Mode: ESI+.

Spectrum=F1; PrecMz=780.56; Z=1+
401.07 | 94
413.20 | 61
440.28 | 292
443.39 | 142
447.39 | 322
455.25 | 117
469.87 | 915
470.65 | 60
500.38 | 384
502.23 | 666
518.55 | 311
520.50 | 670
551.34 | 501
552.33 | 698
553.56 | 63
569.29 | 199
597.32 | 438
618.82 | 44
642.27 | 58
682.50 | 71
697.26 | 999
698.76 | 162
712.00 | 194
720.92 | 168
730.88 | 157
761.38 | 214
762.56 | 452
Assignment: Best ion formula, uncertain: C42H80NNaO8P+. Another ion of the same compound would help confirm this. Eluted at 33.0 min. Collision energy 35.

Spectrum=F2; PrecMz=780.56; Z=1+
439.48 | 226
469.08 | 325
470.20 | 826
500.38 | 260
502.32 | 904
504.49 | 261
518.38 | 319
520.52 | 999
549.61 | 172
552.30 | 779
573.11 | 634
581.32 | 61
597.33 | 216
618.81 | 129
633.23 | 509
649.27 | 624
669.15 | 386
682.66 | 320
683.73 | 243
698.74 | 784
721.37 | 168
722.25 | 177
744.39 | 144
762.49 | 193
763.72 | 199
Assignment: Best ion formula, uncertain: C42H80NNaO8P+. Another ion of the same compound would help confirm this. Eluted at 33.0 min. Collision energy 35.

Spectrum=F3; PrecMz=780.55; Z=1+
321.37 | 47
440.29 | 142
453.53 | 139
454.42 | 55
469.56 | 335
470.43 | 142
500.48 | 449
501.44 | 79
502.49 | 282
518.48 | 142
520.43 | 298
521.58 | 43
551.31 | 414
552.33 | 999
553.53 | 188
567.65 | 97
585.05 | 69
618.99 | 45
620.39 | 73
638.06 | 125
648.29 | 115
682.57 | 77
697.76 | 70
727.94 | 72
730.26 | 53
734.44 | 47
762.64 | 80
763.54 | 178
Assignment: Best ion formula, uncertain: C42H80NNaO8P+. Another ion of the same compound would help confirm this. Eluted at 33.0 min. Collision energy 35.

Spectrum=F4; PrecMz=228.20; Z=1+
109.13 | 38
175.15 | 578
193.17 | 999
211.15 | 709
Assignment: Best ion formula, uncertain: C13H26NO2+. A better scan would help confirm this. Eluted at 33.0 min. Collision energy 35.

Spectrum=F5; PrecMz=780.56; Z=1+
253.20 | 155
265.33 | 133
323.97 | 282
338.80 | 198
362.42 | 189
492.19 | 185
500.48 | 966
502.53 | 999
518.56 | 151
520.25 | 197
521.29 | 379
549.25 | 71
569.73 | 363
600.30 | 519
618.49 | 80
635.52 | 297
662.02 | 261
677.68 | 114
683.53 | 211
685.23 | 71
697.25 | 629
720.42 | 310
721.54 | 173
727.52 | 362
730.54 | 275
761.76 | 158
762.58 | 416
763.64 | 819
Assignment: Best ion formula, uncertain: C42H80NNaO8P+. Another ion of the same compound would help confirm this. Eluted at 31.2 min. Collision energy 35.

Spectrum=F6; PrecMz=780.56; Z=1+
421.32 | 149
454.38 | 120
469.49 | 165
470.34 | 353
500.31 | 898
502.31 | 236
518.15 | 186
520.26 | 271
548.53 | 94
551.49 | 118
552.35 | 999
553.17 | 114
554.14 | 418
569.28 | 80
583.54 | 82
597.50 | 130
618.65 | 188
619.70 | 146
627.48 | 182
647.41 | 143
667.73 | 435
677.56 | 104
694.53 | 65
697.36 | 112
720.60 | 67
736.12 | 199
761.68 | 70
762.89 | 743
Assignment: Best ion formula, uncertain: C42H80NNaO8P+. Another ion of the same compound would help confirm this. Eluted at 33.1 min. Collision energy 35.

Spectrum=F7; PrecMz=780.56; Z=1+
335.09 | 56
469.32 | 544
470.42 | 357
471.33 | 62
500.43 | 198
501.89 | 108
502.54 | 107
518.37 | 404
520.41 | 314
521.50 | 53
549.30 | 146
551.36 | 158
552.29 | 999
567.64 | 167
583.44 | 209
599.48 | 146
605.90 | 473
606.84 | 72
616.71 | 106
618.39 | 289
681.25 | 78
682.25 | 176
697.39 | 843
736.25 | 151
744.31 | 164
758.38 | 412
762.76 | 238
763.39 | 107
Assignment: Best ion formula, uncertain: C42H80NNaO8P+. Another ion of the same compound would help confirm this. Eluted at 33.2 min. Collision energy 35.

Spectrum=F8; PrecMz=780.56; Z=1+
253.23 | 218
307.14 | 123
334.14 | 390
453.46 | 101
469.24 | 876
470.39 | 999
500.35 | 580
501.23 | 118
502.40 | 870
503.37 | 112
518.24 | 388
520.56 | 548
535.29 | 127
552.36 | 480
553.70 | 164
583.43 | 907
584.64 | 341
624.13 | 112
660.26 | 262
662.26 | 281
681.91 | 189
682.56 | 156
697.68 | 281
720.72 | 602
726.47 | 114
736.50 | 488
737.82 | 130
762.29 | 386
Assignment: Best ion formula, uncertain: C42H80NNaO8P+. Another ion of the same compound would help confirm this. Eluted at 33.2 min. Collision energy 35.

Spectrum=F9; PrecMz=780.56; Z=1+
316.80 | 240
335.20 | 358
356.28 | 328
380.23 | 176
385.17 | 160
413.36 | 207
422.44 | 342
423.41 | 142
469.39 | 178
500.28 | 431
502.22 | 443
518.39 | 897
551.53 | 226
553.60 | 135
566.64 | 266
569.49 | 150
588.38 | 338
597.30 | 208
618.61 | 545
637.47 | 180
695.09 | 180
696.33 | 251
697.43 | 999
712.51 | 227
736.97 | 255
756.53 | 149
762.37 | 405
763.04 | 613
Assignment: Best ion formula, uncertain: C42H80NNaO8P+. Another ion of the same compound would help confirm this. Eluted at 31.3 min. Collision energy 35.

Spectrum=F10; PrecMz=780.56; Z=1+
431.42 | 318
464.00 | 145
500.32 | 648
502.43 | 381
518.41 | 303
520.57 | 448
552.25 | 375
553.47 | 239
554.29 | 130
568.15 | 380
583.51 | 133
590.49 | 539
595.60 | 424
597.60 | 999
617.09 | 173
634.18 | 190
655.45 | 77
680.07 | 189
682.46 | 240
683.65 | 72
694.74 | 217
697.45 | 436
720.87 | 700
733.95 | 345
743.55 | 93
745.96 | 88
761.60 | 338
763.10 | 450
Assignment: Best ion formula, uncertain: C42H80NNaO8P+. Another ion of the same compound would help confirm this. Eluted at 33.6 min. Collision energy 35.

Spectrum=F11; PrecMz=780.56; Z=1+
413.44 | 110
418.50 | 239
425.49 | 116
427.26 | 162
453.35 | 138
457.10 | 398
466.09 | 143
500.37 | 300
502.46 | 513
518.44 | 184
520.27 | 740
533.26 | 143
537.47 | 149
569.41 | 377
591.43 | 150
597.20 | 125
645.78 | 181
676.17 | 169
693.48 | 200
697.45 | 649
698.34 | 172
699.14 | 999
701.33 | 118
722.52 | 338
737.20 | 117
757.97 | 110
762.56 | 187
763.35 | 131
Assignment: Best ion formula, uncertain: C42H80NNaO8P+. Another ion of the same compound would help confirm this. Eluted at 31.3 min. Collision energy 35.

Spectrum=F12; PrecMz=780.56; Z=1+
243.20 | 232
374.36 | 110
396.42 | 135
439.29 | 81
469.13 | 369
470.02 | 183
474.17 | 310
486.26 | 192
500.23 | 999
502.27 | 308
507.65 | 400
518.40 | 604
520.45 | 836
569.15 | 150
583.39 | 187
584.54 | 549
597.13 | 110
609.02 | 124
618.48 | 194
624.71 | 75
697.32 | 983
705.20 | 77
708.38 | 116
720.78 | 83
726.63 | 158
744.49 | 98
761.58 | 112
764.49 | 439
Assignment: Best ion formula, uncertain: C42H80NNaO8P+. Another ion of the same compound would help confirm this. Eluted at 33.3 min. Collision energy 35.

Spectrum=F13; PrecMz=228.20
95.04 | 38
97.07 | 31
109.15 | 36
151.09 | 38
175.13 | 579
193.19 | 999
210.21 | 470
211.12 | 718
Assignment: Best ion formula, uncertain: C13H26NO2+. A better scan would help confirm this. Eluted at 33.1 min. Collision energy 35.

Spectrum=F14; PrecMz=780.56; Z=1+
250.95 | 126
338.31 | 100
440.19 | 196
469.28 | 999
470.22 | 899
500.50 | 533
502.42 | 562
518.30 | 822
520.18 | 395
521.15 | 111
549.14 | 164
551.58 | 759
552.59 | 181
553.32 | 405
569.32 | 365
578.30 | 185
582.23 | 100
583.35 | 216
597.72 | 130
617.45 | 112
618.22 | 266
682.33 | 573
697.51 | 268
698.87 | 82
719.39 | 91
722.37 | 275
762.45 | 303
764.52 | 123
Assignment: Best ion formula, uncertain: C42H80NNaO8P+. Another ion of the same compound would help confirm this. Eluted at 33.1 min. Collision energy 35.

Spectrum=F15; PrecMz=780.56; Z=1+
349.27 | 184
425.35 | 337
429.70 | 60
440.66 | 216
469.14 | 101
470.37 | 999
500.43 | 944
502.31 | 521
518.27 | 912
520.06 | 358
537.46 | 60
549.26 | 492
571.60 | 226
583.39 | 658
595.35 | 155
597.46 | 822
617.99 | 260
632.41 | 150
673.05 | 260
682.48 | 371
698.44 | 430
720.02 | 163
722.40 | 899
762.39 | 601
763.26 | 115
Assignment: Best ion formula, uncertain: C42H80NNaO8P+. Another ion of the same compound would help confirm this. Eluted at 33.2 min. Collision energy 35.

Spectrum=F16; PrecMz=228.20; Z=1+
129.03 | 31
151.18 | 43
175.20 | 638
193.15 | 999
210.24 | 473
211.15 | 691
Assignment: Best ion formula, uncertain: C13H26NO2+. A better scan would help confirm this. Eluted at 33.1 min. Collision energy 35.

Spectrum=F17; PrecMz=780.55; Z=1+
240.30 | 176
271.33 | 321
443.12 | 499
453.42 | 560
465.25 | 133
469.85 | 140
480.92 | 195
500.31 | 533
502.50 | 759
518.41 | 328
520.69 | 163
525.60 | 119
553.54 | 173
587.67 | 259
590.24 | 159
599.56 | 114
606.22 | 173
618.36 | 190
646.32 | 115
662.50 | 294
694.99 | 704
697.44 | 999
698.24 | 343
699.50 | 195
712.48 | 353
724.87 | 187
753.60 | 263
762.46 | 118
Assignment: Best ion formula, uncertain: C42H80NNaO8P+. Another ion of the same compound would help confirm this. Eluted at 31.3 min. Collision energy 35.

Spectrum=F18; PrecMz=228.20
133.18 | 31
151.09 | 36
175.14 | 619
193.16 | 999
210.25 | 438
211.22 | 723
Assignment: Best ion formula, uncertain: C13H26NO2+. Eluted at 33.0 min. Collision energy 35.

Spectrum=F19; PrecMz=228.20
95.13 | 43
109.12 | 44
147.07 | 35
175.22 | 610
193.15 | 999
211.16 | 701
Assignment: Best ion formula, uncertain: C13H26NO2+. A better scan would help confirm this. Eluted at 33.1 min. Collision energy 35.

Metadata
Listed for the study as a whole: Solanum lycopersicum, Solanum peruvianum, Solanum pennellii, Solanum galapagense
Mass spectrometer: LTQ-FT (Thermo Fisher Scientific)
This injection: cultivar: LA0716; tissue: fruit; organism: Solanum pennellii
Study: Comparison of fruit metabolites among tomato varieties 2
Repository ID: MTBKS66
